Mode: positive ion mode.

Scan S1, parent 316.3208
• 316.3207(100%) <precursor>
• 299.1625(1%)
• 298.1852(1%)
• 298.1487(1%)
• 284.1328(1%)
• 281.2110(3%)
• 267.1587(1%)
• 263.2005(1%)
• 256.2640(2%) <C16H34NO+ (loss of C3H8O)>
• 256.1398(1%)
• 249.1479(1%)
• 235.1326(2%)
• 217.1232(1%)
• 207.1375(1%)
• 189.1270(1%)
• 175.1119(1%)
• 171.1165(1%)
• 161.1327(1%)
• 157.1009(1%)
• 147.1168(1%)
• 135.1166(1%)
• 134.0816(1%)
• 133.1012(1%)
• 130.0864(2%)
• 123.1169(1%)
• 121.1012(1%)
• 109.1013(1%) <C8H13+>
• 107.0854(1%) <C8H11+>
• 106.0864(21%)
• 102.0912(1%)
• 95.0857(1%) <C7H11+>
• 93.0698(1%)
• 88.0759(12%)
• 85.1014(3%) <C6H13+>
• 83.0858(1%)
• 81.0702(1%) <C6H9+>
What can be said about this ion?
Ion formula probably C19H42NO2+. A better scan would help confirm this. Confidence 0.86. Retention time: 581 s.

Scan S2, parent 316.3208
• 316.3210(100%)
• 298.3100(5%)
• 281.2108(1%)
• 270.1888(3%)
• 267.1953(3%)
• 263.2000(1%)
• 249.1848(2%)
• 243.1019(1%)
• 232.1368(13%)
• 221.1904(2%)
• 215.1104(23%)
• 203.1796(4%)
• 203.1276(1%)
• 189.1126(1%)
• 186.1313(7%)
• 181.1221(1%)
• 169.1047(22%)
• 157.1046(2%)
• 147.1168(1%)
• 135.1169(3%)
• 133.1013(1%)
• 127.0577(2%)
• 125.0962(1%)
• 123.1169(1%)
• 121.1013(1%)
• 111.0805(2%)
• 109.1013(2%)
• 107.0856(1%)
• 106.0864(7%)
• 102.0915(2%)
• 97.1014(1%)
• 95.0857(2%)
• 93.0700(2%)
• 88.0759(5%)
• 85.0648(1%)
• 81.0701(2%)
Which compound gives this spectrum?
Composition C19H42NO2+; not identified further. Retention time: 594 s.

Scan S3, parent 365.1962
• 365.1957(100%) <precursor>
• 333.1686(99%)
• 315.1584(61%) <C19H23O4+ (loss of CH6O2)>
• 305.1743(55%) <C18H25O4+ (loss of C2H4O2)>
• 301.1436(56%) <C18H21O4+ (loss of C2H8O2)>
• 287.1640(89%) <C18H23O3+ (loss of C2H6O3)>
• 273.1483(90%) <C17H21O3+ (loss of C3H8O3)>
• 269.1537(55%) <C18H21O2+ (loss of C2H8O4)>
• 255.1381(84%) <C17H19O2+>
• 245.1529(50%) <C16H21O2+>
• 245.1166(52%) <C15H17O3+>
• 231.1378(65%) <C15H19O2+>
• 227.1432(77%) <C16H19O+>
• 217.1222(64%) <C14H17O2+>
• 213.1279(58%) <C15H17O+>
• 185.1328(57%) <C14H17+>
• 185.0959(51%) <C13H13O+>
• 173.1325(95%) <C13H17+>
• 173.0957(53%) <C12H13O+>
• 171.1169(66%) <C13H15+>
• 161.0963(57%) <C11H13O+>
• 159.1168(76%) <C12H15+>
• 157.1014(64%) <C12H13+>
• 145.1014(69%) <C11H13+>
• 135.0807(55%) <C9H11O+>
• 133.1012(59%) <C10H13+>
• 123.0803(65%) <C8H11O+>
• 121.1011(68%) <C9H13+>
• 119.0856(69%) <C9H11+>
• 109.1012(73%) <C8H13+>
• 109.0649(51%) <C7H9O+>
• 107.0857(67%) <C8H11+>
• 105.0700(53%) <C8H9+>
• 95.0856(66%) <C7H11+>
• 93.0699(60%) <C7H9+>
• 81.0701(52%) <C6H9+>
What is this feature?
Ion C20H29O6+, likely [M+H]+ of C20H28O6; structure open. Confidence 0.71. Retention time: 591 s.

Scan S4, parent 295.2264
• 295.2267(94%) <precursor>
• 277.2159(75%) <C18H29O2+ (loss of H2O)>
• 277.1805(26%)
• 263.1643(100%)
• 245.1538(19%)
• 235.1696(61%) <C15H23O2+ (loss of C3H8O)>
• 235.1293(20%)
• 217.1594(19%) <C15H21O+ (loss of C3H10O2)>
• 203.1065(26%)
• 175.1489(21%) <C13H19+>
• 175.1121(26%)
• 165.1276(28%) <C11H17O+>
• 165.0185(42%)
• 161.1325(25%) <C12H17+>
• 161.0965(18%) <C11H13O+>
• 157.1013(18%) <C12H13+>
• 149.1329(19%) <C11H17+>
• 147.1170(25%) <C11H15+>
• 137.0964(25%) <C9H13O+>
• 135.1170(27%) <C10H15+>
• 133.1015(34%) <C10H13+>
• 125.0961(19%) <C8H13O+>
• 123.1168(29%) <C9H15+>
• 123.0804(20%) <C8H11O+>
• 121.1014(36%) <C9H13+>
• 119.0856(31%) <C9H11+>
• 111.0806(21%) <C7H11O+>
• 109.1014(51%) <C8H13+>
• 107.0857(41%) <C8H11+>
• 105.0701(25%) <C8H9+>
• 99.0443(18%) <C5H7O2+>
• 95.0857(51%) <C7H11+>
• 95.0494(18%) <C6H7O+>
• 93.0701(28%) <C7H9+>
• 83.0858(19%) <C6H11+>
• 81.0702(42%) <C6H9+>
Which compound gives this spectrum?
Composition C18H31O3+; not identified further. Confidence 1.00. Retention time: 603 s.

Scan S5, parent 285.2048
• 285.2074(33%) <precursor>
• 267.1975(8%)
• 267.1372(7%)
• 253.1801(8%) <C15H25O3+ (loss of CH4O)>
• 253.1430(6%)
• 249.1850(100%) <C16H25O2+ (loss of 2 H2O)>
• 229.0863(13%)
• 225.1276(9%)
• 225.0915(7%)
• 221.1902(31%) <C15H25O+ (loss of CH2O2 + H2O)>
• 203.1798(15%) <C15H23+ (loss of CH6O4)>
• 193.1226(6%)
• 189.1644(6%) <C14H21+ (loss of C2H8O4)>
• 179.1066(6%)
• 165.1274(6%) <C11H17O+>
• 161.0961(8%)
• 151.1119(11%) <C10H15O+>
• 147.1168(12%) <C11H15+>
• 137.0963(8%) <C9H13O+>
• 135.1169(8%) <C10H15+>
• 133.1013(17%) <C10H13+>
• 123.1171(7%) <C9H15+>
• 123.0805(6%) <C8H11O+>
• 121.1012(10%) <C9H13+>
• 119.0855(12%) <C9H11+>
• 113.0963(11%) <C7H13O+>
• 109.1013(12%) <C8H13+>
• 107.0856(11%) <C8H11+>
• 105.0699(7%) <C8H9+>
• 97.0649(6%) <C6H9O+>
• 95.0856(15%) <C7H11+>
• 93.0700(11%) <C7H9+>
• 91.0543(6%) <C7H7+>
• 85.1015(6%) <C6H13+>
• 83.0859(6%) <C6H11+>
• 81.0702(11%) <C6H9+>
Identity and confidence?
Ion formula probably C16H29O4+. A better scan would help confirm this. Confidence 0.89. Retention time: 574 s.

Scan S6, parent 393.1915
• 361.2038(37%)
• 361.1634(70%)
• 347.1856(39%) <C20H27O5+ (loss of CH2O2)>
• 343.1904(45%)
• 335.3030(100%)
• 333.1687(52%)
• 329.1378(50%) <C19H21O5+ (loss of C2H8O2)>
• 315.1579(66%)
• 301.1423(59%)
• 293.0760(63%)
• 290.2450(83%)
• 287.1635(61%) <C18H23O3+>
• 287.1273(38%) <C17H19O4+>
• 283.1320(56%)
• 273.1479(41%) <C17H21O3+>
• 268.2636(45%)
• 255.1383(64%) <C17H19O2+>
• 241.1228(62%) <C16H17O2+>
• 227.1427(40%) <C16H19O+>
• 203.1062(37%) <C13H15O2+>
• 199.1125(39%) <C14H15O+>
• 195.1171(39%) <C15H15+>
• 192.9870(41%)
• 173.0961(36%) <C12H13O+>
• 171.1171(39%) <C13H15+>
• 157.1012(48%) <C12H13+>
• 149.0958(37%) <C10H13O+>
• 146.9819(42%)
• 145.1013(44%) <C11H13+>
• 133.1012(49%) <C10H13+>
• 126.0527(72%)
• 123.0803(39%) <C8H11O+>
• 121.1013(39%) <C9H13+>
• 119.0858(57%) <C9H11+>
• 109.1015(40%) <C8H13+>
• 95.0856(46%) <C7H11+>
What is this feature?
Ion formula probably C21H29O7+. This ion alone may not settle the call. Confidence 0.67. Retention time: 575 s.

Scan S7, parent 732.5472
• 448.3490(2%)
• 447.3472(7%)
• 291.2160(3%)
• 233.1750(13%) <C12H25O4+>
• 175.1331(40%) <C9H19O3+>
• 117.0911(100%) <C6H13O2+>
• 115.0756(15%) <C6H11O2+>
• 101.0964(4%)
• 99.0806(6%) <C6H11O+>
• 97.0650(3%)
Identity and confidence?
Likely PPG (12), CC(O)COC(C)COC(C)COC(C)COC(C)COC(C)COC(C)COC(C)COC(C)COC(C)COC(C)COC(C)CO (C36H74O13, [M+NH4]+). Confidence 0.89. Retention time: 588 s.
Chance of each structure for C36H74O13 [M+NH4]+: PPG (12), CC(O)COC(C)COC(C)COC(C)COC(C)COC(C)COC(C)COC(C)COC(C)COC(C)COC(C)COC(C)CO (0.89) | other (0.11)

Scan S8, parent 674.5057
• 447.3466(7%)
• 291.2153(3%)
• 233.1745(13%) <C12H25O4+>
• 217.1225(2%)
• 201.1273(3%)
• 179.0701(2%)
• 175.1332(39%) <C9H19O3+>
• 171.1171(2%)
• 167.0705(3%)
• 159.0806(2%)
• 157.1227(3%)
• 153.0909(2%)
• 149.0963(3%)
• 145.1013(3%)
• 137.0606(3%)
• 135.0803(3%)
• 133.1012(3%)
• 131.0705(3%)
• 121.0646(3%)
• 119.0857(3%)
• 117.0911(100%) <C6H13O2+>
• 117.0548(7%) <C5H9O3+>
• 115.0757(22%) <C6H11O2+>
• 113.0602(2%)
• 111.0439(4%)
• 109.1011(3%)
• 109.0650(4%)
• 107.0857(3%)
• 101.0964(4%)
• 99.0807(7%) <C6H11O+>
• 97.0650(9%) <C6H9O+>
• 95.0495(4%)
• 89.0599(3%)
• 87.0444(2%)
• 83.0493(3%)
• 81.0702(4%)
Annotation?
[M+NH4]+ of C33H68O12; best candidate, uncertain: PPG (11), CC(O)COC(C)COC(C)COC(C)COC(C)COC(C)COC(C)COC(C)COC(C)COC(C)COC(C)CO. Confidence 0.68. Retention time: 574 s.
Chance of each structure for C33H68O12 [M+NH4]+: PPG (11), CC(O)COC(C)COC(C)COC(C)COC(C)COC(C)COC(C)COC(C)COC(C)COC(C)COC(C)CO (0.68) | other (0.32)

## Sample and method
Source given for the study: environmental samples
Mass spectrometer: Q-Exactive
Preparation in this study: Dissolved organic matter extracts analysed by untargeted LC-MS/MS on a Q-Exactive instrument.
Method: Q-Exactive LC-MS/MS
Material: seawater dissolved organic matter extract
Project: DOM Scripps Pier - 02162016
Keywords: dissolved organic matter, metabolomics, non-targted LC-MS/MS
MassIVE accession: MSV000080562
